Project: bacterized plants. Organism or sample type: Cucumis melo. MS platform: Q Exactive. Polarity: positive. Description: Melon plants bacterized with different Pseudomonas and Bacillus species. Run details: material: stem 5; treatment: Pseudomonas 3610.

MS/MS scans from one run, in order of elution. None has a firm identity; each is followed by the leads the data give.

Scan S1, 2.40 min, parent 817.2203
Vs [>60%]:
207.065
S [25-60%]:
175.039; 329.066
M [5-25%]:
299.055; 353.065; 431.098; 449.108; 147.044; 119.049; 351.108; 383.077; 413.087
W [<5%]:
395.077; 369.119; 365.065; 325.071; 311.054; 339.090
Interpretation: [M+H]+ of C38H40O20; a weak lead is 7-O-(6-sinapoylglucosyl)isoorientin, COc1cc(C=CC(=O)OCC2OC(Oc3cc4oc(-c5ccc(O)c(O)c5)cc(=O)c4c(O)c3C3OC(CO)C(O)C(O)C3O)C(O)C(O)C2O)cc(OC)c1O or something close to it. Likely class: Flavonoids.
Ranked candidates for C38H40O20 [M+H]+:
  0.27 7-O-(6-sinapoylglucosyl)isoorientin, COc1cc(C=CC(=O)OCC2OC(Oc3cc4oc(-c5ccc(O)c(O)c5)cc(=O)c4c(O)c3C3OC(CO)C(O)C(O)C3O)C(O)C(O)C2O)cc(OC)c1O
  0.73 not listed
Fragment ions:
  449.108 C21H21O11+
  431.098 C21H19O10+
  413.087 C21H17O9+
  395.077 C21H15O8+
  383.077 C20H15O8+
  353.065 C19H13O7+
  351.108 C17H19O8+
  329.066 C17H13O7+
  299.055 C16H11O6+
  207.065 C11H11O4+
  175.039 C10H7O3+
  147.044 C9H7O2+
  119.049 C8H7O+

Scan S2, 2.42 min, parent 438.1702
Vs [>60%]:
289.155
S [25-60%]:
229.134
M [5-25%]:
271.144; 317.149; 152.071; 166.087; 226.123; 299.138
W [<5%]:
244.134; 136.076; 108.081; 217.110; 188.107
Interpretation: Ranked ion formulas (unconfirmed): C20H28N3O6S+ (score 0.71, explains 96%). If right, neutral C20H27N3O6S, [M+H]+. If C20H28N3O6S+: fragments: 317.149 C17H21N2O4+, 289.155 C16H21N2O3+, 271.144 C16H19N2O2+, 229.134 C14H17N2O+, 226.123 C15H16NO+, 166.087 C9H12NO2+, 152.071 C8H10NO2+.

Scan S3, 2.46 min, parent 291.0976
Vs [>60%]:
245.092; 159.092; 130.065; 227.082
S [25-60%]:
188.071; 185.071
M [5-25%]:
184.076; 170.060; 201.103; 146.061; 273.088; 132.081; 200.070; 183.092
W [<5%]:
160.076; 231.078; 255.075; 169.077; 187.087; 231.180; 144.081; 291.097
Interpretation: Tentatively Malonyltryptophan, O=C(O)CC(=O)NC(Cc1c[nH]c2ccccc12)C(=O)O (C14H14N2O5, [M+H]+). Likely class: Carboxylic acids and derivatives.
Ranked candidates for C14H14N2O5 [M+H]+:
  0.68 Malonyltryptophan, O=C(O)CC(=O)NC(Cc1c[nH]c2ccccc12)C(=O)O
  0.32 not listed
Fragment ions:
  291.097 C14H15N2O5+ (precursor)
  273.088 C14H13N2O4+
  245.092 C13H13N2O3+
  227.082 C13H11N2O2+
  201.103 C12H13N2O+
  200.070 C12H10NO2+
  188.071 C11H10NO2+
  185.071 C11H9N2O+
  184.076 C12H10NO+
  183.092 C12H11N2+
  170.060 C11H8NO+
  160.076 C10H10NO+
  159.092 C10H11N2+
  146.061 C9H8NO+
  132.081 C9H10N+
  130.065 C9H8N+

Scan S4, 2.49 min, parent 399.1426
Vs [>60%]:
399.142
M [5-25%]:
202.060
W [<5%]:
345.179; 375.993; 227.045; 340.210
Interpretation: Composition C20H24NaO7+; not identified further. A better scan would help confirm this.
Fragment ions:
  399.142 C20H24NaO7+ (precursor)
  202.060 C10H11NaO3+•

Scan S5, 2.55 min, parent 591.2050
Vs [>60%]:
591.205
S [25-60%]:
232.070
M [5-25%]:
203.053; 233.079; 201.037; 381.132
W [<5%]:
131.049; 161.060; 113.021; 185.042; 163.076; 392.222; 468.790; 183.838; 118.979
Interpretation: [M+Na]+ of C27H36O13; a weak lead is Guaiacylglycerol beta-sinapyl ether 7-O-glucoside, COc1cc(C(OC2OC(CO)C(O)C(O)C2O)C(CO)Oc2c(OC)cc(C=CCO)cc2OC)ccc1O or something close to it.
Ranked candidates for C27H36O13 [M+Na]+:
  0.65 Guaiacylglycerol beta-sinapyl ether 7-O-glucoside, COc1cc(C(OC2OC(CO)C(O)C(O)C2O)C(CO)Oc2c(OC)cc(C=CCO)cc2OC)ccc1O
  0.08 COc1cc(C=CCO)ccc1OC(CO)C(OC1OC(CO)C(O)C(O)C1O)c1cc(OC)c(O)c(OC)c1
  0.27 not listed
Fragment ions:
  591.205 C27H36NaO13+ (precursor)
  381.132 C20H22NaO6+
  233.079 C11H14NaO4+
  232.070 C11H13NaO4+•
  203.053 C6H12NaO6+
  201.037 C6H10NaO6+
  185.042 C6H10NaO5+
  163.076 C10H11O2+
  161.060 C10H9O2+
  131.049 C9H7O+
  113.021 C3H6NaO3+

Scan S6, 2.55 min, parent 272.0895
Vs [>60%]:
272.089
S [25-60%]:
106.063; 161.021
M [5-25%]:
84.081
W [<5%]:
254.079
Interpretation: Ion C13H15NNaO4+, likely [M+Na]+ of C13H15NO4; structure open.
Ranked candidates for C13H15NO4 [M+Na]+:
  0.17 1-(3-hydroxybenzoyl)piperidine-2-carboxylic acid, O=C(O)C1CCCCN1C(=O)c1cccc(O)c1
  0.83 not listed
Fragment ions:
  272.089 C13H15NNaO4+ (precursor)
  254.079 C13H13NNaO3+
  161.021 C7H6NaO3+
  106.063 C5H9NNa+
  84.081 C5H10N+

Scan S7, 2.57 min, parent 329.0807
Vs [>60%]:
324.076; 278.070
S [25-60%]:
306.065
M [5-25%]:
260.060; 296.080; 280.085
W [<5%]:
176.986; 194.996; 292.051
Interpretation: Reads as metal adduct ion.

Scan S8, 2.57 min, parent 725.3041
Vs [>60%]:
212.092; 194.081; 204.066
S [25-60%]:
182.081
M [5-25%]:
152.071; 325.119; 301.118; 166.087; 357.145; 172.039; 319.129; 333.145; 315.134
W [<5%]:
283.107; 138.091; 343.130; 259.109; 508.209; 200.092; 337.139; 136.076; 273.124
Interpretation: By mass alone: 166.087 C9H12NO2+, 152.071 C8H10NO2+. Ranked ion formulas (unconfirmed): C36H45N4O12+ (score 0.10, explains 100%).

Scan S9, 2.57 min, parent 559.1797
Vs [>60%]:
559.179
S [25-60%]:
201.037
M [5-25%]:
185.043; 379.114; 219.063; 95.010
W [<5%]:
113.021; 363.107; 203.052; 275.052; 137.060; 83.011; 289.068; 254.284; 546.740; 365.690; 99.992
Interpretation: Ion C26H32NaO12+, likely [M+Na]+ of C26H32O12; structure open.
Ranked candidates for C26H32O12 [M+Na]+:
  0.08 1-Hydroxypinoresinol 1-O-glucoside, COc1cc(C2OCC3(OC4OC(CO)C(O)C(O)C4O)C(c4ccc(O)c(OC)c4)OCC23)ccc1O
  0.08 COc1cc(C(=O)C(CO)Oc2ccc(C=CCOC3OC(CO)C(O)C(O)C3O)cc2OC)ccc1O (in silico)
  0.84 not listed
Fragment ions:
  559.179 C26H32NaO12+ (precursor)
  363.107 C18H19O8+
  289.068 C13H14NaO6+
  275.052 C12H12NaO6+
  219.063 C10H12NaO4+
  203.052 C6H12NaO6+
  201.037 C6H10NaO6+
  185.043 C6H10NaO5+
  137.060 C8H9O2+
  113.021 C3H6NaO3+
  95.010 C3H4NaO2+
  83.011 C2H4NaO2+

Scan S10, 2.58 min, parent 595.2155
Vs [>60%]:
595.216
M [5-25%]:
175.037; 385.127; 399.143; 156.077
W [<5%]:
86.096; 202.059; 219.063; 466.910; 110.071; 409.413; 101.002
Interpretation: By mass alone: 156.077 C6H10N3O2+, 110.071 C5H8N3+, 86.096 C5H12N+. Possible markers: 86.096 (leucine or isoleucine immonium).

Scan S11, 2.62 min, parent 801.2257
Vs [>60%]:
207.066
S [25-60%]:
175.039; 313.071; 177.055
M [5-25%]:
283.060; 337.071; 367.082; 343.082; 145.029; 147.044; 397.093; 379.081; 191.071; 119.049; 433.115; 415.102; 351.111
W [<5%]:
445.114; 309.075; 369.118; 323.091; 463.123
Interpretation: [M+H]+ of C38H40O19; a weak lead is 6'''-O-Sinapoylsaponarin, COc1cc(C=CC(=O)OCC2OC(Oc3cc4oc(-c5ccc(O)cc5)cc(=O)c4c(O)c3C3OC(CO)C(O)C(O)C3O)C(O)C(O)C2O)cc(OC)c1O or something close to it. Likely class: Flavonoids.
Ranked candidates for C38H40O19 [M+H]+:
  0.15 6'''-O-Sinapoylsaponarin, COc1cc(C=CC(=O)OCC2OC(Oc3cc4oc(-c5ccc(O)cc5)cc(=O)c4c(O)c3C3OC(CO)C(O)C(O)C3O)C(O)C(O)C2O)cc(OC)c1O
  0.09 2''-O-(6-sinapoylglucosyl)isovitexin, COc1cc(C=CC(=O)OCC2OC(OC3C(c4c(O)cc5oc(-c6ccc(O)cc6)cc(=O)c5c4O)OC(CO)C(O)C3O)C(O)C(O)C2O)cc(OC)c1O
  0.76 not listed
Fragment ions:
  415.102 C21H19O9+
  397.093 C21H17O8+
  379.081 C21H15O7+
  367.082 C20H15O7+
  343.082 C18H15O7+
  337.071 C19H13O6+
  313.071 C17H13O6+
  283.060 C16H11O5+
  207.066 C11H11O4+
  191.071 C11H11O3+
  177.055 C10H9O3+
  175.039 C10H7O3+
  147.044 C9H7O2+
  145.029 C9H5O2+
  119.049 C8H7O+

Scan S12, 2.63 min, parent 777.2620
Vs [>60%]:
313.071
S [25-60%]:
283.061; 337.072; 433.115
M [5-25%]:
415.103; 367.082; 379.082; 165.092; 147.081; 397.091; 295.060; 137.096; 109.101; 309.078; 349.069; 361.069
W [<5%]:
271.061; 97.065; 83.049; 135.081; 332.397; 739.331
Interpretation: By mass alone: 165.092 C10H13O2+, 137.096 C9H13O+, 109.101 C8H13+.

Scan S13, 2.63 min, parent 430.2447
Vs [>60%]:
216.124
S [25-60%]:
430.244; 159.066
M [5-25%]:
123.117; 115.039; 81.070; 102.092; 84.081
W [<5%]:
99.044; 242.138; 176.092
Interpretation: Likely COC(=O)CCC(=O)OCCN1C(C)(C)CC(OC(=O)CCC(=O)OC)CC1(C)C (C21H35NO8, [M+H]+). Likely class: Carboxylic acids and derivatives.
Ranked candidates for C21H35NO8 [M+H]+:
  0.78 COC(=O)CCC(=O)OCCN1C(C)(C)CC(OC(=O)CCC(=O)OC)CC1(C)C
  0.22 not listed
Fragment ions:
  430.244 C21H36NO8+ (precursor)
  216.124 C10H18NO4+
  159.066 C7H11O4+ (*CCOC(=O)CCC(=O)OC)
  123.117 C9H15+
  115.039 C5H7O3+ (*C(=O)CCC(=O)OC)
  102.092 C5H12NO+
  99.044 C5H7O2+
  84.081 C5H10N+ tetrahydropyridinium (piperidine type)
  81.070 C6H9+

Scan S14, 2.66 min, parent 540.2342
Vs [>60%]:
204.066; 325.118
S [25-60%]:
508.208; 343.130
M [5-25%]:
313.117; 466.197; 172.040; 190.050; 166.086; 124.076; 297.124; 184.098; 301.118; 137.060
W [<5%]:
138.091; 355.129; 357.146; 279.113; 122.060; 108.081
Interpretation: Ion formula probably C28H34N3O8+.
Fragment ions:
  508.208 C27H30N3O7+
  466.197 C25H28N3O6+
  343.130 C18H19N2O5+
  325.118 C18H17N2O4+
  313.117 C17H17N2O4+
  301.118 C16H17N2O4+
  297.124 C17H17N2O3+
  204.066 C11H10NO3+
  190.050 C10H8NO3+
  184.098 C9H14NO3+
  172.040 C10H6NO2+
  166.086 C9H12NO2+
  138.091 C8H12NO+
  137.060 C8H9O2+
  124.076 C7H10NO+

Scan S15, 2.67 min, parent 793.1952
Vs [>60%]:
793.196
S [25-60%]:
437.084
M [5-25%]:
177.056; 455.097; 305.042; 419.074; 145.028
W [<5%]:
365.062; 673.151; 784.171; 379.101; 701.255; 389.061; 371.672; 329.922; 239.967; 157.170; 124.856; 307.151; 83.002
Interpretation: [M+Na]+ of C37H38O18; a weak lead is 6'''-Feruloylsaponarin, COc1cc(C=CC(=O)OCC2OC(Oc3cc4oc(-c5ccc(O)cc5)cc(=O)c4c(O)c3C3OC(CO)C(O)C(O)C3O)C(O)C(O)C2O)ccc1O or something close to it. Likely class: Flavonoids.
Ranked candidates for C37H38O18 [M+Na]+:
  0.27 2''-O-(6-feruloylglucosyl)isovitexin, COc1cc(C=CC(=O)OCC2OC(OC3C(c4c(O)cc5oc(-c6ccc(O)cc6)cc(=O)c5c4O)OC(CO)C(O)C3O)C(O)C(O)C2O)ccc1O
  0.12 6'''-Feruloylsaponarin, COc1cc(C=CC(=O)OCC2OC(Oc3cc4oc(-c5ccc(O)cc5)cc(=O)c4c(O)c3C3OC(CO)C(O)C(O)C3O)C(O)C(O)C2O)ccc1O
  0.61 not listed
Fragment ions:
  793.196 C37H38NaO18+ (precursor)
  673.151 C33H30NaO14+
  437.084 C21H18NaO9+
  419.074 C21H16NaO8+
  379.101 C16H20NaO9+
  307.151 C15H24NaO5+
  305.042 C16H10NaO5+
  177.056 C10H9O3+
  145.028 C9H5O2+

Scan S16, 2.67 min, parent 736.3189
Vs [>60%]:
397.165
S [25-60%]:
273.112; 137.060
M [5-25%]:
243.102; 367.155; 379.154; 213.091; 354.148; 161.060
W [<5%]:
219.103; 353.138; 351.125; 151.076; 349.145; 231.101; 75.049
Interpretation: Ranked ion formulas (unconfirmed): C36H50NO15+ (score 0.54, explains 84%). If C36H50NO15+: fragments: 397.165 C23H25O6+, 379.154 C23H23O5+, 367.155 C22H23O5+, 354.148 C24H20NO2+, 273.112 C16H17O4+, 243.102 C15H15O3+, 219.103 C13H15O3+, 213.091 C14H13O2+, 161.060 C10H9O2+, 137.060 C8H9O2+.

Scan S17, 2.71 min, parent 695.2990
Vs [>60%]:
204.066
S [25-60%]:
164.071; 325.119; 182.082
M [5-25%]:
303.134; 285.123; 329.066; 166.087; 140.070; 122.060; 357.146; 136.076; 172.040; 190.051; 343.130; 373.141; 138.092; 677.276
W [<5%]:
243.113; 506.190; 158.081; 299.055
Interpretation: By mass alone: 166.087 C9H12NO2+, 138.092 C8H12NO+, 136.076 C8H10NO+, 122.060 C7H8NO+. Ranked ion formulas (unconfirmed): C28H47N4O16+ (score 0.34, explains 94%).

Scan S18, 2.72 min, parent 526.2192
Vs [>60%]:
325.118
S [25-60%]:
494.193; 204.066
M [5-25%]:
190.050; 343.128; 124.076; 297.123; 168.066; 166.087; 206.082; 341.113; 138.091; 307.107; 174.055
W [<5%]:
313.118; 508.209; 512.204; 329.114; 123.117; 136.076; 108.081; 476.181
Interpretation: Ion C27H32N3O8+, likely [M+H]+ of C27H31N3O8; structure open.
Fragment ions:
  512.204 C26H30N3O8+
  508.209 C27H30N3O7+
  494.193 C26H28N3O7+
  343.128 C18H19N2O5+
  341.113 C18H17N2O5+
  329.114 C17H17N2O5+
  325.118 C18H17N2O4+
  313.118 C17H17N2O4+
  307.107 C18H15N2O3+
  297.123 C17H17N2O3+
  206.082 C11H12NO3+
  204.066 C11H10NO3+
  190.050 C10H8NO3+
  174.055 C10H8NO2+
  168.066 C8H10NO3+
  166.087 C9H12NO2+
  138.091 C8H12NO+
  136.076 C8H10NO+
  124.076 C7H10NO+
  123.117 C9H15+

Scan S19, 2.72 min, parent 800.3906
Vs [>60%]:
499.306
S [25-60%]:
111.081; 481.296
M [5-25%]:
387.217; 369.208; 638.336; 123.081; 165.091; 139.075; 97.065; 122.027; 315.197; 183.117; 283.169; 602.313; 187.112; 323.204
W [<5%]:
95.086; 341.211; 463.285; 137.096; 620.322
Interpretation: Ion C39H62NO14S+, likely [M+H]+ of C39H61NO14S; structure open. Likely class: Steroids and steroid derivatives.
Ranked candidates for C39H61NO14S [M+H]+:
  0.14 CC1(C)C(=O)C(OC2OC(CO)C(O)C(O)C2O)CC2C1=CCC1C2(C)C(=O)CC2(C)C(C(C)(O)C(=O)CC(SCC(N)C(=O)O)C(C)(C)O)C(O)CC12C (in silico)
  0.86 not listed
Fragment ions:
  638.336 C33H52NO9S+
  620.322 C36H46NO8+
  499.306 C30H43O6+
  481.296 C30H41O5+
  463.285 C30H39O4+
  387.217 C23H31O5+
  369.208 C23H29O4+
  341.211 C22H29O3+
  323.204 C19H31O2S+
  315.197 C20H27O3+
  283.169 C19H23O2+
  187.112 C13H15O+
  183.117 C14H15+
  165.091 C10H13O2+
  139.075 C8H11O2+
  137.096 C9H13O+
  123.081 C8H11O+
  122.027 C3H8NO2S+
  111.081 C7H11O+
  97.065 C6H9O+
  95.086 C7H11+

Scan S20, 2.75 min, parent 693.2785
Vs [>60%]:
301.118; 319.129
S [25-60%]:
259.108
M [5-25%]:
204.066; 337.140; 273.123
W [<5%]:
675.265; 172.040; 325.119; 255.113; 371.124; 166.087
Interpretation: Ion C35H41N4O11+, likely [M+H]+ of C35H40N4O11; structure open. Likely class: Tetrapyrroles and derivatives.
Ranked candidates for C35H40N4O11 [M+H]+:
  0.11 COC(=O)C1C(=O)c2c([nH]c(Cc3[nH]c(C=O)c(C)c3CCO)c2C)C1c1[nH]c(C=C2NC(=O)C(C(O)CO)=C2CO)c(C)c1CCC(=O)O (in silico)
  0.89 not listed
Fragment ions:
  675.265 C35H39N4O10+
  337.140 C16H21N2O6+
  325.119 C18H17N2O4+
  319.129 C16H19N2O5+
  301.118 C16H17N2O4+
  273.123 C15H17N2O3+
  259.108 C14H15N2O3+
  204.066 C11H10NO3+
  172.040 C10H6NO2+

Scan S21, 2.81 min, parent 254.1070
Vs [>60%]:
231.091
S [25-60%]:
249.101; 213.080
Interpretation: Reads as metal adduct ion.

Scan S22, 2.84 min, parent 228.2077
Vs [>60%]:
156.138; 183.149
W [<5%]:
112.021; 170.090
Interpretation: Ion formula probably C12H26N3O+. A better scan would help confirm this.
Fragment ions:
  183.149 C10H19N2O+
  156.138 C9H18NO+
